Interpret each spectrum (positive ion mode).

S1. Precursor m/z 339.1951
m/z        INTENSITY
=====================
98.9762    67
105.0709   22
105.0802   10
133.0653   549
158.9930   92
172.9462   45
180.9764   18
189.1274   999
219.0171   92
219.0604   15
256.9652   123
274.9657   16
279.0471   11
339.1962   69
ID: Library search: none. Formula candidates: C22H27O3+, score 0.90. If C22H27O3+: assigned ions: 189.1274 C13H17O+, 133.0653 C9H9O+. Retention time: 1.5 min.

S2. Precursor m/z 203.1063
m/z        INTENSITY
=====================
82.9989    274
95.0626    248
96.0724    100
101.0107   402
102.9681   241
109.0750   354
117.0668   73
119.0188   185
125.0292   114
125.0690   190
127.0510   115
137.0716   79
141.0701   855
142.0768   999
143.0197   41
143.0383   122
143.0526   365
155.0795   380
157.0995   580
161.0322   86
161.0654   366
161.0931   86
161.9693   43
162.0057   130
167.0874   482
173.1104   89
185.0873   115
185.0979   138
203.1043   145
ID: Best ion formula, uncertain: C13H15O2+. The call may need more than this one scan. Retention time: 1.5 min.

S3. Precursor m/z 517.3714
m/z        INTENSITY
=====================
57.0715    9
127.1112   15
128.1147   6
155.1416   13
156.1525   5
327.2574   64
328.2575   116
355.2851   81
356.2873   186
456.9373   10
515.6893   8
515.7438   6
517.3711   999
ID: Composition C26H54NaO8+; not identified further. Another ion of the same compound would help confirm this. Retention time: 1.7 min.

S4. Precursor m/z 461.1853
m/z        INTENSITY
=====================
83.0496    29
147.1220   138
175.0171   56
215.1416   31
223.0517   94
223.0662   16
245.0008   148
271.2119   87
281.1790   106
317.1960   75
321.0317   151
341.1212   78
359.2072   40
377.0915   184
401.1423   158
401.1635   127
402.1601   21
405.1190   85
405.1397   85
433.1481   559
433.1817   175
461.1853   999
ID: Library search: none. Formula: undetermined. Losses from the precursor: C2H4O2 to 401.1635. Low-mass fragments fit 83.0496 C5H7O+. Retention time: 1.7 min.

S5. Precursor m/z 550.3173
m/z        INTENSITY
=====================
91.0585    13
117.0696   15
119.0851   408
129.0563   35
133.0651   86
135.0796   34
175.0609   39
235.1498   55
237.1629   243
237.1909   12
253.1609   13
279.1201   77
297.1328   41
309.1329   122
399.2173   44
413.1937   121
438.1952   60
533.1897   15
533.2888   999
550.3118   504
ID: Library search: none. Formula candidates: C28H49NNaO6S+, score 0.10. Low-mass fragments fit 119.0851 C9H11+. Retention time: 1.7 min.

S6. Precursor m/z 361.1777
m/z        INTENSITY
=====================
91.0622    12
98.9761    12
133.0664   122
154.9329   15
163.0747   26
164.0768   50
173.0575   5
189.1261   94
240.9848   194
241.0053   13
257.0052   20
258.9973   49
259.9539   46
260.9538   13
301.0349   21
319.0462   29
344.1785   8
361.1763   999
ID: Composition C22H26NaO3+; not identified further. Another ion of the same compound would help confirm this. Retention time: 1.6 min.

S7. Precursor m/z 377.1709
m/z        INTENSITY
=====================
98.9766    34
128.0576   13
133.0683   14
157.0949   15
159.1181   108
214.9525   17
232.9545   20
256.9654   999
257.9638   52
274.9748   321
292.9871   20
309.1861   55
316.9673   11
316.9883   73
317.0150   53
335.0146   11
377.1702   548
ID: Best ion formula, uncertain: C22H26NaO4+. Another ion of the same compound would help confirm this. Some main peaks are unassigned, so the spectrum may be mixed. Retention time: 1.6 min.

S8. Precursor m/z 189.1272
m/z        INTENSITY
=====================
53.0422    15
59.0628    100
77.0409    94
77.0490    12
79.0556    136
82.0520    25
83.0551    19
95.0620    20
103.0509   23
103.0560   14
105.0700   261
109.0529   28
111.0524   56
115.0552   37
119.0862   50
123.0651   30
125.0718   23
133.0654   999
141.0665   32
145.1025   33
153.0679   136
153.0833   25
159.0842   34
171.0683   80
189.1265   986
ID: Best ion formula, uncertain: C13H17O+. The call may need more than this one scan. Retention time: 1.6 min.
Peak assignments: 189.1265 = C13H17O+ (precursor) | 133.0654 = C9H9O+ (C4H8 lost) | 119.0862 = C9H11+ (C4H6O lost) | 105.0700 = C8H9+ (C5H8O lost)

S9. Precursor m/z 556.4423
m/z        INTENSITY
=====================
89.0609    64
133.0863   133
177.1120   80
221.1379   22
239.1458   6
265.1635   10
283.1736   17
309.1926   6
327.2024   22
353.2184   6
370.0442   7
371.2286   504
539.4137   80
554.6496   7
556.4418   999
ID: [M+NH4]+ of C28H58O9; probably Octaethylene glycol monododecyl ether, CCCCCCCCCCCCOCCOCCOCCOCCOCCOCCOCCOCCO or a near isomer. Retention time: 1.6 min.
Peak assignments: 556.4418 = C28H62NO9+ (precursor) | 539.4137 = C28H59O9+ (NH3 lost) | 371.2286 = C16H35O9+ | 327.2024 = C14H31O8+ | 221.1379 = C10H21O5+ | 177.1120 = C8H17O4+ | 133.0863 = C6H13O3+
Structure candidates for C28H58O9 [M+NH4]+, most likely first: Octaethylene glycol monododecyl ether, CCCCCCCCCCCCOCCOCCOCCOCCOCCOCCOCCOCCO: 71% | not listed: 29%

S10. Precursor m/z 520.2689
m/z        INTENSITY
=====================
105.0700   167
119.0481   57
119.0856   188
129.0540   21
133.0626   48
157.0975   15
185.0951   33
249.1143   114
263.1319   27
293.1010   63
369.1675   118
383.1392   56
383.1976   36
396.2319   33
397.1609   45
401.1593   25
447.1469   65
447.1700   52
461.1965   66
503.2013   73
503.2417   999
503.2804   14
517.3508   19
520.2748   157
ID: Best ion formula, uncertain: C31H38NO6+. Retention time: 1.7 min.
Peak assignments: 520.2748 = C31H38NO6+ (precursor) | 503.2417 = C31H35O6+ (NH3 lost) | 461.1965 = C28H29O6+ (C3H9N lost) | 293.1010 = C15H17O6+ | 249.1143 = C17H15NO+• | 119.0856 = C9H11+ | 105.0700 = C8H9+

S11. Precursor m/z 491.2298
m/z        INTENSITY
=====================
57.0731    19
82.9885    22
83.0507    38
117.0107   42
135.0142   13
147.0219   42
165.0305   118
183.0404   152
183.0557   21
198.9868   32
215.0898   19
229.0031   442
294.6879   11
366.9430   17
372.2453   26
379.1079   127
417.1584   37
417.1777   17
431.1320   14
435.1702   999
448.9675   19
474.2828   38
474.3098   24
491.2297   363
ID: Best ion formula, uncertain: C23H41O7P2+. Retention time: 1.8 min.
Peak assignments: 491.2297 = C23H41O7P2+ (precursor) | 435.1702 = C19H33O7P2+ (C4H8 lost) | 379.1079 = C15H25O7P2+ | 229.0031 = C5H11O6P2+ | 165.0305 = C5H10O4P+

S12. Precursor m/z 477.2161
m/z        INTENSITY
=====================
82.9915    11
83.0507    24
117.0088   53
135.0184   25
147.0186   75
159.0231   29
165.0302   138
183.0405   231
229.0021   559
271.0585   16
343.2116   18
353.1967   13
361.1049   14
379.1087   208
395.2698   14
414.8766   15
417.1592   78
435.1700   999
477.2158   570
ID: Best ion formula, uncertain: C22H39O7P2+. Retention time: 1.7 min.
Peak assignments: 477.2158 = C22H39O7P2+ (precursor) | 435.1700 = C19H33O7P2+ (C3H6 lost) | 417.1592 = C19H31O6P2+ (C3H8O lost) | 379.1087 = C15H25O7P2+ (C7H14 lost) | 229.0021 = C5H11O6P2+

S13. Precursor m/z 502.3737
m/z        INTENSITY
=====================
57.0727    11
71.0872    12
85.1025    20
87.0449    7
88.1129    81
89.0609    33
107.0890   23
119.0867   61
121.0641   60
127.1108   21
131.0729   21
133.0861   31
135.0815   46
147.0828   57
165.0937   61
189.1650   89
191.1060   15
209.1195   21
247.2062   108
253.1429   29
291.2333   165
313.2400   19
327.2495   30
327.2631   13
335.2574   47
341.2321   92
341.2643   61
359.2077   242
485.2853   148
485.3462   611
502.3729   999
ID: Ion C27H52NO7+, likely [M+NH4]+ of C27H48O7; structure open. Likely class: Benzene and substituted derivatives. Retention time: 1.6 min.
Peak assignments: 502.3729 = C27H52NO7+ (precursor) | 485.3462 = C27H49O7+ (NH3 lost) | 359.2077 = C18H31O7+ | 341.2321 = C19H33O5+ | 253.1429 = C14H21O4+ | 247.2062 = C17H27O+ | 189.1650 = C14H21+ | 135.0815 = C9H11O+ | 121.0641 = C8H9O+
Structure candidates for C27H48O7 [M+NH4]+, most likely first: CCCCCCC(C)(C)c1ccc(OCCOCCOCCOCCOCCOCCO)cc1: 13% | CCCCCCCCCc1ccc(OCCOCCOCCOCCOCCOCCO)cc1: 12% | not listed: 75%

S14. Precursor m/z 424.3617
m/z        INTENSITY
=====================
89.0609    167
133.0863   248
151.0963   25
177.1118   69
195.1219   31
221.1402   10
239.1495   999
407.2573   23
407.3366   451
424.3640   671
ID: [M+NH4]+ of C22H46O6; probably Laureth-5, CCCCCCCCCCCCOCCOCCOCCOCCOCCO or a near isomer. Retention time: 1.8 min.
Peak assignments: 424.3640 = C22H50NO6+ (precursor) | 407.3366 = C22H47O6+ (NH3 lost) | 239.1495 = C10H23O6+
Structure candidates for C22H46O6 [M+NH4]+, most likely first: Laureth-5, CCCCCCCCCCCCOCCOCCOCCOCCOCCO: 78% | CCCCCCCCCCC(C)OCCOCCOCCOCCOCCO: 4% | not listed: 18%

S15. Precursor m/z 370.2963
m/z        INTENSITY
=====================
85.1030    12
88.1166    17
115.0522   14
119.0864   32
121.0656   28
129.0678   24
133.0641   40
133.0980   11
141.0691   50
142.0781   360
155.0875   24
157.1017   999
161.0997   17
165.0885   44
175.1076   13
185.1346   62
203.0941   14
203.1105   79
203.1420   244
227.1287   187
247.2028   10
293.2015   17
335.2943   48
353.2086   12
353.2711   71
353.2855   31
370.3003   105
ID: Best ion formula, uncertain: C21H40NO4+. Retention time: 1.6 min.
Peak assignments: 353.2711 = C21H37O4+ (NH3 lost) | 227.1287 = C12H19O4+ | 203.1420 = C14H19O+ | 157.1017 = C12H13+ | 142.0781 = C11H10+• | 141.0691 = C11H9+ | 133.0641 = C9H9O+
Structure candidates for C21H36O4 [M+NH4]+, most likely first: 2-[2-[2-(4-nonylphenoxy)ethoxy]ethoxy]ethanol, CCCCCCCCCc1ccc(OCCOCCOCCO)cc1: 21% | CCCCCCC(C)(C)c1ccc(OCCOCCOCCO)cc1: 4% | not listed: 75%

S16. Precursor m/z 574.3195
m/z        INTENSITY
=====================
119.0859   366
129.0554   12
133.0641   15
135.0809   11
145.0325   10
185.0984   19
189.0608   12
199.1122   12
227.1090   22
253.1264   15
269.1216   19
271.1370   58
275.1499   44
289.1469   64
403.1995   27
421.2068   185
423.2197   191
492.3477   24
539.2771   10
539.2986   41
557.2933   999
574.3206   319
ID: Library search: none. Formula candidates: C32H48NO6S+, score 0.52. If C32H48NO6S+: main product ions: 557.2933 C32H45O6S+, 421.2068 C23H33O5S+, 289.1469 C14H25O4S+, 275.1499 C13H23O6+, 271.1370 C14H23O3S+, 119.0859 C9H11+. Losses from the precursor: NH3 to 557.2933. Retention time: 1.8 min.

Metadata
Sample origin: Homo sapiens
Material: vitreous body
Method: positive mode
Clinical group: retinal detachment
Study: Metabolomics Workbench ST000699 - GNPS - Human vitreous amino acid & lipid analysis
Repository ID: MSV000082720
